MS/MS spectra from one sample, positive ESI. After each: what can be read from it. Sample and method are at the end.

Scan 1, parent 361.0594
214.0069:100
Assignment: Candidate ion formulas, none certain: C16H14N2O6P+ (score 0.16, explains 76%). Retention time: 46 s. Energy setting: 35.

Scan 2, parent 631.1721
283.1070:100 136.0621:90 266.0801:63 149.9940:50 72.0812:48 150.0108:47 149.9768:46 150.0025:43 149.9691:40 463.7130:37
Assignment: Likely formula C19H33N7O13P2 ([M+H]+, ion C19H34N7O13P2+). Likely class: Purine nucleotides. What was isolated is the M+1 isotope of that ion. (p = 0.85). Retention time: 54 s. Energy setting: 35.

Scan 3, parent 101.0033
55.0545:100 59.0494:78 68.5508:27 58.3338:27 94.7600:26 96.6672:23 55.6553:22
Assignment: Composition C2H6NaOS+; not identified further. Another ion of the same compound would help confirm this. Some main peaks are unassigned, so the spectrum may be mixed. The spectrum may be mixed. Retention time: 90 s. Energy setting: 35.

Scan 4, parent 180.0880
163.0620:100[C7H7N4O+ (NH3 lost)] 121.0402:20[C6H5N2O+ (CH5N3 lost)] 146.0352:15 124.9787:5 56.0246:4 76.0211:4
Assignment: [M+H]+ of C7H9N5O; best candidate, uncertain: 7-deaza-7-aminomethyl-guanine, NCc1c[nH]c2[nH]c(N)nc(=O)c12. (p = 0.50). Retention time: 110 s. Energy setting: 35.
Structure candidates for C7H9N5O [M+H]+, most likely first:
- 7-deaza-7-aminomethyl-guanine, NCc1c[nH]c2[nH]c(N)nc(=O)c12 (0.50)
- 1,3-Dimethylisoguanine, Cn1c2ncnc-2c(N)n(C)c1=O (0.03)
- not listed (0.47)

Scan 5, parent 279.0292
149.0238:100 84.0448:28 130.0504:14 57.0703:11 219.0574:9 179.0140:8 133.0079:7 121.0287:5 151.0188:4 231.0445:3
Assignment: Candidate ion formulas, none certain: C8H13N2O5P2+ (score 0.14, explains 75%). Small ions: 130.0504 C5H8NO3+, 84.0448 C4H6NO+, 57.0703 C4H9+. Commonly read as 84.0448 (glutamate or glutamine fragment), though other structures fit. The spectrum may be mixed. Retention time: 133 s. Energy setting: 35.

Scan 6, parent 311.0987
137.0463:100[C5H5N4O+]
Assignment: Likely formula C12H14N4O6 ([M+H]+, ion C12H15N4O6+). Likely class: Purine nucleosides. This scan alone may not settle the call. (p = 0.93). Retention time: 313 s. Energy setting: 35.
Structure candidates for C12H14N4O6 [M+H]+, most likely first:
- CC(=O)OCC1OC(n2cnc3c(=O)[nH]cnc32)C(O)C1O (0.25)
- not listed (0.75)

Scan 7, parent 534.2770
86.0970:100[C5H12N+] 320.1466:76[C12H22N3O7+] 231.0983:68[C9H15N2O5+] 203.1031:44[C8H15N2O4+] 201.0875:40[C8H13N2O4+] 534.2795:34[precursor] 197.1288:30[C10H17N2O2+] 298.1772:28[C14H24N3O4+] 519.8095:24 103.9725:24
Assignment: Tentative composition C22H40N5O10+. (p = 0.54). Retention time: 314 s. Energy setting: 35.

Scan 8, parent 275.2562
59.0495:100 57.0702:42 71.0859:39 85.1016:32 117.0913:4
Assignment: Small ions: 71.0859 C5H11+, 59.0495 C3H7O+, 57.0702 C4H9+. Retention time: 351 s. Energy setting: 35.

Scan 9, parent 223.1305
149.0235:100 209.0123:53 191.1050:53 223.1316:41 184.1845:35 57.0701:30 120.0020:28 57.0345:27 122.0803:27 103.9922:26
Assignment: Precursor loses CH4O to 191.1050. Small ions: 57.0701 C4H9+. Retention time: 484 s. Energy setting: 35.

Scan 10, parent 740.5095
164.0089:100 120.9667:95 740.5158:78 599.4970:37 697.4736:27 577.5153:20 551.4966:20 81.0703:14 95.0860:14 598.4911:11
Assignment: Small ions: 95.0860 C7H11+, 81.0703 C6H9+. Retention time: 596 s. Energy setting: 35.

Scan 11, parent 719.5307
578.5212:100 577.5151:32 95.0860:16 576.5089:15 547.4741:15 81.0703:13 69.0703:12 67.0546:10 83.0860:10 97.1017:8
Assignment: Small ions: 97.1017 C7H13+, 95.0860 C7H11+, 83.0860 C6H11+, 81.0703 C6H9+, 69.0703 C5H9+, 67.0546 C5H7+. The spectrum may be mixed. Retention time: 605 s. Energy setting: 35.

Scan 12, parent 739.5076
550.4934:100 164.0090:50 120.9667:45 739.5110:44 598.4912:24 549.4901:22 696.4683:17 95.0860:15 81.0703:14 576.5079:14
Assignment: Tentative composition C39H74NNaO8P+. What was isolated is the M+1 isotope of that ion. Retention time: 667 s. Energy setting: 35.

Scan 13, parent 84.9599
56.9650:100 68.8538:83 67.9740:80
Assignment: Likely inorganic or metal-containing ion. (p = 0.80). Retention time: 736 s. Energy setting: 35.

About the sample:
Sample origin: Vibrio cholerae
Mass spectrometer: Thermo Fusion Orbitrap
Study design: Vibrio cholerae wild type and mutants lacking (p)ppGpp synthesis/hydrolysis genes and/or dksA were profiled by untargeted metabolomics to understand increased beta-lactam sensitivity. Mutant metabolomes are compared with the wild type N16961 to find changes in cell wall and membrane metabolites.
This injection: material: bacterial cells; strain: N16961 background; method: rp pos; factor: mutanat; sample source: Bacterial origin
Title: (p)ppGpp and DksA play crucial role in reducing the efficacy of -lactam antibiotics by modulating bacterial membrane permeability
